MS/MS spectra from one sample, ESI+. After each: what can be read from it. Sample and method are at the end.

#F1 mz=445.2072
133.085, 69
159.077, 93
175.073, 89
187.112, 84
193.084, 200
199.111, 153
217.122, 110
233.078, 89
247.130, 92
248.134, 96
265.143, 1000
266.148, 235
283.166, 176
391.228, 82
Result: [M+H]+ of C21H32O10; probably dihydrophaseic acid 4-O-glucoside, CC(C=CC1(O)C2(C)COC1(C)CC(OC1OC(CO)C(O)C(O)C1O)C2)=CC(=O)O or a near isomer. Estimated probability 0.83. RT = 2.4 min.
Fragment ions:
  265.143 C15H21O4+ (C6H12O6 lost)
  233.078 C13H13O4+
  217.122 C14H17O2+
  199.111 C14H15O+
  133.085 C6H13O3+
Ranked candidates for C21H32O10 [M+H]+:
  dihydrophaseic acid 4-O-glucoside, CC(C=CC1(O)C2(C)COC1(C)CC(OC1OC(CO)C(O)C(O)C1O)C2)=CC(=O)O, p=0.83
  not listed, p=0.17

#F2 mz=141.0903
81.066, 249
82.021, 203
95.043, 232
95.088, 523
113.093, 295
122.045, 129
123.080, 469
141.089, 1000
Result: Tentative composition C8H13O2+. A better scan would help confirm this. RT = 2.5 min

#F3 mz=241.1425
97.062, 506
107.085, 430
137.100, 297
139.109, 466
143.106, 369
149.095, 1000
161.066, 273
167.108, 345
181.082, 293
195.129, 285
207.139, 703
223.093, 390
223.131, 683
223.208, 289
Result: Neutral losses: H2O to 223.131. Fragments with one fitting formula: 143.106 C8H15O2+, 107.085 C8H11+. Formula: undetermined. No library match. RT = 2.5 min

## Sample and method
Organism: Homo sapiens
MS platform: maXis
Preparation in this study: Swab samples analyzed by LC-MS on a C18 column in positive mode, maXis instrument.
Sample metadata: method: C18 column, positive mode, maXis; material: skin swab, head
Dataset: Surferbiome London
MassIVE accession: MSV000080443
